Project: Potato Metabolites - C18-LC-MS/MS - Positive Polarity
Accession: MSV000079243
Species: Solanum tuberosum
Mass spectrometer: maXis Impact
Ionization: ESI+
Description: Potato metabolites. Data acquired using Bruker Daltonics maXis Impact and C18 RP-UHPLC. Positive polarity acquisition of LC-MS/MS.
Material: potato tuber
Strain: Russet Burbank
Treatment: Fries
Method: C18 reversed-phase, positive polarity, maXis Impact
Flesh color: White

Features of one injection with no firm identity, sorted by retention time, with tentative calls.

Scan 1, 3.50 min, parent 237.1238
• 94.066 → 20 "C6H8N+ (loss of C6H9NO3)"
• 120.081 → 21 "C8H10N+ (loss of C4H7NO3)"
• 130.063 → 15
• 132.079 → 25
• 133.087 → 36
• 135.091 → 16 "C8H11N2+ (loss of C4H6O3)"
• 145.077 → 18 "C9H9N2+ (loss of C3H8O3)"
• 147.098 → 14
• 148.112 → 100 "C10H14N+ (loss of C2H3NO3)"
• 149.118 → 17
• 160.107 → 14
• 163.087 → 22 "C9H11N2O+ (loss of C3H6O2)"
• 173.105 → 16
• 175.088 → 14 "C10H11N2O+ (loss of C2H6O2)"
• 175.123 → 39 "C11H15N2+ (loss of CH2O3)"
• 176.122 → 16
• 191.083 → 16
• 219.113 → 16 "C12H15N2O2+ (loss of H2O)"
Call: C12H17N2O3+; most likely C12H16N2O3 as [M+H]+. No structure assigned.

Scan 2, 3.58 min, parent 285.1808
• 123.092 → 16 "C7H11N2+ (loss of C7H14O4)"
• 124.099 → 13
• 136.075 → 15 "C8H10NO+ (loss of C6H15NO3)"
• 147.093 → 11 "C9H11N2+ (loss of C5H14O4)"
• 163.122 → 20 "C10H15N2+ (loss of C4H10O4)"
• 177.138 → 18 "C11H17N2+ (loss of C3H8O4)"
• 180.066 → 20
• 181.134 → 62 "C10H17N2O+ (loss of C4H8O3)"
• 189.100 → 12
• 189.138 → 18 "C12H17N2+ (loss of C2H8O4)"
• 199.143 → 18 "C10H19N2O2+ (loss of C4H6O2)"
• 208.060 → 22
• 209.128 → 12 "C11H17N2O2+ (loss of C3H8O2)"
• 230.162 → 11
• 231.149 → 18 "C14H19N2O+ (loss of 3 H2O)"
• 249.159 → 19 "C14H21N2O2+ (loss of 2 H2O)"
• 267.170 → 44 "C14H23N2O3+ (loss of H2O)"
• 285.181 → 100 "C14H25N2O4+ (precursor)"
Call: Tentative composition C14H25N2O4+. A better scan would help confirm this.

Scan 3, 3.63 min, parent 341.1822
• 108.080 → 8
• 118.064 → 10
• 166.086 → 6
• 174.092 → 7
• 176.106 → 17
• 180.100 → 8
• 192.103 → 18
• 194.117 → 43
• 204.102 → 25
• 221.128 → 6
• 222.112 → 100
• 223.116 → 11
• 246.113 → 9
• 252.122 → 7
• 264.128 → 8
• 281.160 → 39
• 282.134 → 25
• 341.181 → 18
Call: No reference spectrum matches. Tentative formulas, best first: C15H25N4O5+ (score 0.59, explains 96%). Top candidate: [M+H]+ of C15H24N4O5. Under C15H25N4O5+: main product ions: 282.134 C14H20NO5+, 281.160 C13H21N4O3+, 246.113 C14H16NO3+, 222.112 C12H16NO3+, 221.128 C12H17N2O2+, 204.102 C12H14NO2+, 194.117 C11H16NO2+, 192.103 C11H14NO2+, 176.106 C11H14NO+, 174.092 C11H12NO+, 166.086 C9H12NO2+, 118.064 C8H8N+, 108.080 C7H10N+. Losses from the precursor: C2H4O2 to 281.160.

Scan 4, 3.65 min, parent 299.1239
• 132.081 → 100 "C9H10N+ (loss of C4H9NO6)"
• 133.084 → 17
• 148.076 → 27 "C9H10NO+ (loss of C4H9NO5)"
• 150.092 → 22 "C9H12NO+ (loss of C4H7NO5)"
• 160.076 → 29 "C10H10NO+ (loss of C3H9NO5)"
• 166.086 → 20 "C9H12NO2+ (loss of C4H7NO4)"
• 176.071 → 16 "C10H10NO2+ (loss of C3H9NO4)"
• 178.086 → 53 "C10H12NO2+ (loss of C3H7NO4)"
• 192.102 → 46 "C11H14NO2+ (loss of C2H5NO4)"
• 193.102 → 16
• 194.081 → 97 "C10H12NO3+ (loss of C3H7NO3)"
• 204.064 → 18 "C11H10NO3+ (loss of C2H9NO3)"
• 219.113 → 17 "C12H15N2O2+ (loss of CH4O4)"
• 221.091 → 24 "C11H13N2O3+ (loss of C2H6O3)"
• 222.076 → 69 "C11H12NO4+ (loss of C2H7NO2)"
• 236.091 → 18 "C12H14NO4+ (loss of CH5NO2)"
• 246.076 → 34 "C13H12NO4+ (loss of 2 H2O + NH3)"
• 264.087 → 23 "C13H14NO5+ (loss of H2O + NH3)"
Call: Tentative composition C13H19N2O6+.

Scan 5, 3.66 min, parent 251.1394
• 89.040 → 7 "C7H5+ (loss of C6H14N2O3)"
• 117.034 → 17 "C8H5O+ (loss of C5H14N2O2)"
• 135.044 → 39 "C8H7O2+ (piece *C=Cc1ccc(O)c(O)c1)"
• 145.029 → 28
• 163.039 → 100 "C9H7O3+ caffeoyl acylium"
• 164.042 → 9
Call: [M+H]+ of C13H18N2O3, probably Caffeoyl putrescin, NCCCCNC(=O)C=Cc1ccc(O)c(O)c1. Class: Cinnamic acids and derivatives.
Structure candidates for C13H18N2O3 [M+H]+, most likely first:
Caffeoyl putrescin, NCCCCNC(=O)C=Cc1ccc(O)c(O)c1: 88%
none of these: 12%

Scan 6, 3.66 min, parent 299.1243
• 108.045 → 17 "C6H6NO+ (loss of C7H13NO5)"
• 132.081 → 31 "C9H10N+ (loss of C4H9NO6)"
• 148.076 → 14 "C9H10NO+ (loss of C4H9NO5)"
• 150.055 → 16 "C8H8NO2+ (loss of C5H11NO4)"
• 150.091 → 14 "C9H12NO+ (loss of C4H7NO5)"
• 160.039 → 14 "C9H6NO2+ (loss of C4H13NO4)"
• 160.076 → 15 "C10H10NO+ (loss of C3H9NO5)"
• 166.085 → 19
• 175.087 → 15 "C10H11N2O+ (loss of C3H8O5)"
• 176.071 → 16 "C10H10NO2+ (loss of C3H9NO4)"
• 178.086 → 48 "C10H12NO2+ (loss of C3H7NO4)"
• 193.097 → 14 "C10H13N2O2+ (loss of C3H6O4)"
• 194.081 → 100 "C10H12NO3+ (loss of C3H7NO3)"
• 221.091 → 24 "C11H13N2O3+ (loss of C2H6O3)"
• 222.076 → 55 "C11H12NO4+ (loss of C2H7NO2)"
• 236.092 → 20 "C12H14NO4+ (loss of CH5NO2)"
• 246.075 → 34 "C13H12NO4+ (loss of 2 H2O + NH3)"
• 264.087 → 18 "C13H14NO5+ (loss of H2O + NH3)"
Call: Tentative composition C13H19N2O6+.

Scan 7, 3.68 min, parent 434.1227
• 114.036 → 19 "C5H8NS+"
• 126.055 → 21 "C6H8NO2+"
• 127.039 → 40 "C6H7O3+"
• 130.050 → 43 "C5H8NO3+"
• 142.030 → 22
• 157.033 → 18
• 159.011 → 38 "C6H7O3S+"
• 162.021 → 35
• 179.047 → 29 "C5H11N2O3S+"
• 184.042 → 100 "C8H10NO2S+"
• 185.029 → 52 "C4H9O8+"
• 202.053 → 37 "C8H12NO3S+"
• 203.048 → 26
• 217.063 → 23 "C8H13N2O3S+"
• 231.044 → 60 "C8H11N2O4S+"
• 259.074 → 17 "C10H15N2O4S+ (loss of C6H9NO5)"
• 287.070 → 86 "C11H15N2O5S+ (loss of C5H9NO4)"
• 359.092 → 19 "C14H19N2O7S+ (loss of C2H5NO2)"
Call: C16H24N3O9S+; most likely C16H23N3O9S as [M+H]+. No structure assigned. Class: Carboxylic acids and derivatives.

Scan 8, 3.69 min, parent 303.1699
• 103.054 → 14 "C8H7+"
• 105.071 → 100 "C8H9+ (loss of C9H14N2O3)"
• 106.073 → 10
• 133.076 → 4 "C8H9N2+ (loss of C9H14O3)"
• 135.092 → 8 "C8H11N2+ (loss of C9H12O3)"
• 149.108 → 5 "C9H13N2+ (loss of C8H10O3)"
• 164.096 → 5
• 165.105 → 5
• 176.102 → 4
• 177.103 → 6 "C10H13N2O+ (loss of C7H10O2)"
• 178.103 → 4
• 181.099 → 8
• 213.136 → 7
• 219.113 → 4 "C12H15N2O2+ (loss of C5H8O)"
• 223.108 → 5 "C11H15N2O3+ (loss of C6H8)"
• 303.169 → 41 "C17H23N2O3+ (precursor)"
Call: Tentative composition C17H23N2O3+.

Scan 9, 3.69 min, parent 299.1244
• 132.081 → 29 "C9H10N+ (loss of C4H9NO6)"
• 138.126 → 26
• 160.040 → 26 "C9H6NO2+ (loss of C4H13NO4)"
• 160.074 → 42
• 177.102 → 73 "C10H13N2O+ (loss of C3H6O5)"
• 178.085 → 52
• 183.085 → 27 "C6H15O6+ (loss of C7H4N2)"
• 191.118 → 32 "C11H15N2O+ (loss of C2H4O5)"
• 194.081 → 100 "C10H12NO3+ (loss of C3H7NO3)"
• 204.067 → 25 "C11H10NO3+ (loss of C2H9NO3)"
• 205.098 → 36 "C11H13N2O2+ (loss of C2H6O4)"
• 215.079 → 36 "C9H13NO5+•"
• 219.113 → 27 "C12H15N2O2+ (loss of CH4O4)"
• 221.094 → 31
• 222.077 → 46 "C11H12NO4+ (loss of C2H7NO2)"
• 223.105 → 31
• 246.075 → 26 "C13H12NO4+ (loss of 2 H2O + NH3)"
• 253.153 → 32
Call: Tentative composition C13H19N2O6+. A better scan would help confirm this.

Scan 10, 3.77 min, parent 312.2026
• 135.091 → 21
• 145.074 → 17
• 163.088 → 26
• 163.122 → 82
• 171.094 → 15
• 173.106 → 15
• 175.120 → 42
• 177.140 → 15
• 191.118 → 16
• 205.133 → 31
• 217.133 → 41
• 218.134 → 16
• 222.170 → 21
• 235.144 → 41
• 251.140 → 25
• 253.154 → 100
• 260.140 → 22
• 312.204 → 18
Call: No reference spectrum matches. Tentative formulas, best first: C14H26N5O3+ (score 0.85, explains 77%). Top candidate: [M+H]+ of C14H25N5O3. Under C14H26N5O3+: fragment formulas: 253.154 C13H21N2O3+, 251.140 C13H19N2O3+, 235.144 C13H19N2O2+, 222.170 C11H20N5+, 217.133 C13H17N2O+, 205.133 C12H17N2O+, 191.118 C11H15N2O+, 163.122 C10H15N2+, 163.088 C9H11N2O+, 135.091 C8H11N2+.

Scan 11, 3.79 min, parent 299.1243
• 87.045 → 13 "C4H7O2+"
• 108.045 → 16 "C6H6NO+ (loss of C7H13NO5)"
• 148.076 → 19 "C9H10NO+ (loss of C4H9NO5)"
• 150.055 → 12 "C8H8NO2+ (loss of C5H11NO4)"
• 150.091 → 18 "C9H12NO+ (loss of C4H7NO5)"
• 160.039 → 17 "C9H6NO2+ (loss of C4H13NO4)"
• 160.075 → 20 "C10H10NO+ (loss of C3H9NO5)"
• 166.086 → 16 "C9H12NO2+ (loss of C4H7NO4)"
• 176.070 → 25 "C10H10NO2+ (loss of C3H9NO4)"
• 178.086 → 50 "C10H12NO2+ (loss of C3H7NO4)"
• 194.081 → 100 "C10H12NO3+ (loss of C3H7NO3)"
• 195.084 → 14
• 204.066 → 17 "C11H10NO3+ (loss of C2H9NO3)"
• 221.091 → 19 "C11H13N2O3+ (loss of C2H6O3)"
• 222.076 → 49 "C11H12NO4+ (loss of C2H7NO2)"
• 236.092 → 17 "C12H14NO4+ (loss of CH5NO2)"
• 246.076 → 31 "C13H12NO4+ (loss of 2 H2O + NH3)"
• 264.086 → 17 "C13H14NO5+ (loss of H2O + NH3)"
Call: Tentative composition C13H19N2O6+.

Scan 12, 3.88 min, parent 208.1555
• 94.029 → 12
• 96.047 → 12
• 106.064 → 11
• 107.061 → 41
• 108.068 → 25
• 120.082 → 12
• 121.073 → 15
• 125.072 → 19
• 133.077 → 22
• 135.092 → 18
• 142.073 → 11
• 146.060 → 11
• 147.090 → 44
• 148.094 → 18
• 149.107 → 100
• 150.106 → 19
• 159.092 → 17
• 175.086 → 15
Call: Tentative composition C10H18N5+. A better scan would help confirm this. Much of the strong signal is not assigned to this ion.

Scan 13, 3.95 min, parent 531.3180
• 165.054 → 5 "C9H9O3+ (piece *C(=O)CCc1ccc(O)c(O)c1)"
• 222.113 → 100 "C12H16NO3+ (piece *CCCNC(=O)CCc1ccc(O)c(O)c1)"
• 223.116 → 11
• 293.187 → 84 "C16H25N2O3+ (piece *CCCCNCCCNC(=O)CCc1ccc(O)c(O)c1)"
• 294.189 → 14
• 531.318 → 20 "C28H43N4O6+ (precursor)"
Call: [M+H]+ of C28H42N4O6, probably Kukoamine A, O=C(CCc1ccc(O)c(O)c1)NCCCNCCCCNCCCNC(=O)CCc1ccc(O)c(O)c1.
Structure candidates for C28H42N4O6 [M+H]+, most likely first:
Kukoamine A, O=C(CCc1ccc(O)c(O)c1)NCCCNCCCCNCCCNC(=O)CCc1ccc(O)c(O)c1: 80%
Kukoamine B, NCCCN(CCCCNCCCNC(=O)CCc1ccc(O)c(O)c1)C(=O)CCc1ccc(O)c(O)c1: 14%
none of these: 6%

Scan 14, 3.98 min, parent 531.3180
• 123.044 → 5 "C7H7O2+ (piece *Cc1ccc(O)c(O)c1)"
• 165.054 → 6 "C9H9O3+ (piece *C(=O)CCc1ccc(O)c(O)c1)"
• 222.113 → 100 "C12H16NO3+ (piece *CCCNC(=O)CCc1ccc(O)c(O)c1)"
• 223.115 → 18
• 293.186 → 84 "C16H25N2O3+ (piece *CCCCNCCCNC(=O)CCc1ccc(O)c(O)c1)"
• 294.188 → 15
• 531.317 → 26 "C28H43N4O6+ (precursor)"
Call: [M+H]+ of C28H42N4O6, probably Kukoamine A, O=C(CCc1ccc(O)c(O)c1)NCCCNCCCCNCCCNC(=O)CCc1ccc(O)c(O)c1.
Structure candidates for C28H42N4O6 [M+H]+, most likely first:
Kukoamine A, O=C(CCc1ccc(O)c(O)c1)NCCCNCCCCNCCCNC(=O)CCc1ccc(O)c(O)c1: 80%
Kukoamine B, NCCCN(CCCCNCCCNC(=O)CCc1ccc(O)c(O)c1)C(=O)CCc1ccc(O)c(O)c1: 14%
none of these: 6%

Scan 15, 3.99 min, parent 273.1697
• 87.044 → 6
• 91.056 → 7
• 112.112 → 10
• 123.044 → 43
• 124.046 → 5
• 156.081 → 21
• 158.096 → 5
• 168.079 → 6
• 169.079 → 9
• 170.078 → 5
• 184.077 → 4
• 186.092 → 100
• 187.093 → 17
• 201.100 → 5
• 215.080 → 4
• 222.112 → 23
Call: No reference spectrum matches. Tentative formulas, best first: C15H21N4O+ (score 0.09, explains 57%). Small ions: 156.081 C11H10N+, 112.112 C7H14N+, 87.044 C4H7O2+.

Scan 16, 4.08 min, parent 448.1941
• 132.044 → 5 "C8H6NO+"
• 134.061 → 5 "C8H8NO+"
• 202.095 → 4
• 216.113 → 5 "C12H14N3O+"
• 230.091 → 6
• 259.119 → 100
• 260.122 → 15
• 284.114 → 23
• 301.139 → 11
• 302.126 → 26 "C14H16N5O3+ (loss of C5H10N2O3)"
• 303.126 → 5
• 406.171 → 20 "C18H24N5O6+ (loss of CH2N2)"
• 407.174 → 5
• 448.194 → 21 "C19H26N7O6+ (precursor)"
Call: [M+H]+ of C19H25N7O6; best candidate, uncertain: NC1=NC2NCC(CNc3ccc(C(=O)NC(CCC(=O)O)C(=O)O)cc3)NC2C(=O)N1. Class: Carboxylic acids and derivatives.
Structure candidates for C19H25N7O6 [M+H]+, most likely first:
NC1=NC2NCC(CNc3ccc(C(=O)NC(CCC(=O)O)C(=O)O)cc3)NC2C(=O)N1: 58%
none of these: 42%

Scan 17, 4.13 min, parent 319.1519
• 132.044 → 15 "C8H6NO+ (loss of C6H13N5O2)"
• 150.053 → 10
• 176.071 → 16 "C10H10NO2+ (loss of C4H9N5O)"
• 187.087 → 9 "C11H11N2O+ (loss of C3H8N4O2)"
• 202.098 → 9 "C11H12N3O+ (loss of C3H7N3O2)"
• 219.076 → 11 "C11H11N2O3+ (loss of C3H8N4)"
• 231.076 → 51 "C12H11N2O3+ (loss of C2H8N4)"
• 232.080 → 10
• 233.137 → 15
• 257.104 → 12 "C13H13N4O2+ (loss of CH6N2O)"
• 259.119 → 47 "C13H15N4O2+ (loss of CH4N2O)"
• 260.127 → 9
• 261.124 → 15
• 277.129 → 100 "C13H17N4O3+ (loss of CH2N2)"
• 278.134 → 12
• 284.113 → 40 "C14H14N5O2+ (loss of H2O + NH3)"
• 302.125 → 24 "C14H16N5O3+ (loss of NH3)"
• 319.155 → 9
Call: Tentative composition C14H19N6O3+. A better scan would help confirm this.

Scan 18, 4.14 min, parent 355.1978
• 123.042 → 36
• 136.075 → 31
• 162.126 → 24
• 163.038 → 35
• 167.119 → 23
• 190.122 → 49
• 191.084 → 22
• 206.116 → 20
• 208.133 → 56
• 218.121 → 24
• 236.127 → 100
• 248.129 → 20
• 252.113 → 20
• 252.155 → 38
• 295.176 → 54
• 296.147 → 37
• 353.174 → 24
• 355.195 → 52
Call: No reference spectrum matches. Formula: undetermined. Losses from the precursor: C2H4O2 to 295.176. Small ions: 167.119 C9H15N2O+.

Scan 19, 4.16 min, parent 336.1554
• 84.046 → 32
• 105.075 → 32
• 123.044 → 88 "C7H7O2+"
• 164.072 → 29 "C9H10NO2+ (loss of C7H12N2O3)"
• 188.079 → 35
• 202.137 → 32
• 215.084 → 28
• 223.115 → 28
• 224.092 → 30 "C11H14NO4+ (loss of C5H8N2O)"
• 230.126 → 42
• 231.118 → 30
• 244.149 → 30
• 246.123 → 49 "C13H16N3O2+ (loss of C3H6O3)"
• 248.143 → 31
• 276.135 → 100 "C14H18N3O3+ (loss of C2H4O2)"
• 318.141 → 31
• 334.209 → 34
• 336.159 → 46 "C16H22N3O5+ (precursor)"
Call: Tentative composition C16H22N3O5+.

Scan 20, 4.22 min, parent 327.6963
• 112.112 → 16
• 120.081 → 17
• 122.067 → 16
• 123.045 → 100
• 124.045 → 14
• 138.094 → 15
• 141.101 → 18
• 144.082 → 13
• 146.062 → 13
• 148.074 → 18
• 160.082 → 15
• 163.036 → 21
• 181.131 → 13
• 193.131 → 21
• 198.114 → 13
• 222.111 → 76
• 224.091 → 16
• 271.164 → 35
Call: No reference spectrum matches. Formula: undetermined. Small ions: 120.081 C8H10N+, 112.112 C7H14N+.

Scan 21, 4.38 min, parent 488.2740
• 111.044 → 4 "C6H7O2+"
• 123.045 → 6 "C7H7O2+"
• 163.037 → 5
• 165.054 → 6 "C9H9O3+"
• 175.087 → 7 "C10H11N2O+"
• 176.088 → 4
• 191.082 → 100 "C10H11N2O2+"
• 192.083 → 14
• 222.113 → 23 "C12H16NO3+"
• 223.118 → 8
• 236.098 → 4
• 236.130 → 7
• 297.147 → 4
• 307.129 → 44 "C15H19N2O5+ (loss of C11H19NO)"
• 308.130 → 6
• 325.138 → 48 "C15H21N2O6+ (loss of C11H17N)"
• 326.142 → 12
• 488.274 → 20 "C26H38N3O6+ (precursor)"
Call: C26H38N3O6+; most likely C26H37N3O6 as [M+H]+. No structure assigned. Class: Phenols. A better scan would help confirm this.
Structure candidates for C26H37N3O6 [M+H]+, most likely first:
COc1cc(CCC(=O)NCCCCNCCCNC(=O)CCc2ccc(O)c(O)c2)ccc1O (in silico): 6%
COc1ccc(CCC(=O)NCCCCNCCCNC(=O)CCc2ccc(O)c(O)c2)cc1O (in silico): 5%
none of these: 89%

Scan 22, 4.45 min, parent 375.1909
• 156.081 → 37 "C11H10N+"
• 158.096 → 37 "C11H12N+"
• 168.079 → 57 "C9H12O3+•"
• 170.095 → 36
• 186.091 → 38 "C12H12NO+ (loss of C8H15NO4)"
• 198.092 → 32 "C13H12NO+ (loss of C7H15NO4)"
• 210.124 → 32 "C12H18O3+•"
• 212.144 → 37 "C15H18N+ (loss of C5H9NO5)"
• 222.124 → 41 "C13H18O3+•"
• 224.142 → 84 "C13H20O3+•"
• 225.150 → 33 "C13H21O3+ (loss of C7H6N2O2)"
• 252.139 → 48 "C17H18NO+ (loss of C3H9NO4)"
• 254.158 → 41
• 256.133 → 81 "C16H18NO2+ (loss of C4H9NO3)"
• 268.132 → 38 "C17H18NO2+ (loss of C3H9NO3)"
• 298.139 → 52
• 315.172 → 52 "C18H23N2O3+ (loss of C2H4O2)"
• 375.192 → 100 "C20H27N2O5+ (precursor)"
Call: Tentative composition C20H27N2O5+.
Structure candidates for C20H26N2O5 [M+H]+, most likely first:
CCC1(CC(=O)NCC(=O)O)OCCc2c1[nH]c1c(C(C)(C)O)cccc21 (in silico): 6%
CCC1(CC(=O)NC(C)C(=O)O)OCCc2c1[nH]c1c(C(C)O)cccc21 (in silico): 3%
CCC(O)c1cccc2c3c([nH]c12)C(CC)(CC(=O)NCC(=O)O)OCC3 (in silico): 3%
none of these: 88%

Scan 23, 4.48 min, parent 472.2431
• 123.041 → 18 "C2H7N2O4+"
• 135.042 → 9
• 163.039 → 67 "C9H7O3+"
• 164.043 → 10
• 165.056 → 17 "C12H7N+•"
• 193.105 → 9
• 216.123 → 10 "C10H18NO4+"
• 219.107 → 9
• 220.098 → 100 "C12H14NO3+"
• 221.099 → 17
• 222.112 → 80 "C12H16NO3+"
• 223.116 → 15
• 236.127 → 27 "C13H18NO3+"
• 293.185 → 28 "C16H25N2O3+ (loss of C9H9NO3)"
• 310.213 → 60 "C16H28N3O3+ (loss of C9H6O3)"
• 455.203 → 11
• 469.239 → 10
• 472.243 → 53 "C25H34N3O6+ (precursor)"
Call: [M+H]+ of C25H33N3O6; best candidate, uncertain: O=C(C=Cc1ccc(O)c(O)c1)NCCCNCCCCNC(=O)CCc1ccc(O)c(O)c1. Class: Phenols.
Structure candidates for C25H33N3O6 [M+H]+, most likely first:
O=C(C=Cc1ccc(O)c(O)c1)NCCCNCCCCNC(=O)CCc1ccc(O)c(O)c1: 58%
none of these: 42%

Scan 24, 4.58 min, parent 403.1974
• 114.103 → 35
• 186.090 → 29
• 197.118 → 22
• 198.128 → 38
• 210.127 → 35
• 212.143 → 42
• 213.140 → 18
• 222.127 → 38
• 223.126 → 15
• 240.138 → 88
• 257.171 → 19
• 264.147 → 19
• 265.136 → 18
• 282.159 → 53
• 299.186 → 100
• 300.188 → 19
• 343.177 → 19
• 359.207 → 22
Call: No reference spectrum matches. Formula: undetermined. Losses from the precursor: CO2 to 359.207, C2H4O2 to 343.177.

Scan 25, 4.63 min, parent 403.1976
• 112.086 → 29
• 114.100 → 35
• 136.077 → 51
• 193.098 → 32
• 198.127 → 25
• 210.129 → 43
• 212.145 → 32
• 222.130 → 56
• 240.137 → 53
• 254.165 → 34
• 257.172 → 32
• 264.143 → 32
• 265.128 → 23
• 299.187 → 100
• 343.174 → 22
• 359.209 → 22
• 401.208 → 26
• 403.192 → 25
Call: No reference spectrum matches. Formula: undetermined. Losses from the precursor: CO2 to 359.209. Small ions: 136.077 C8H10NO+.
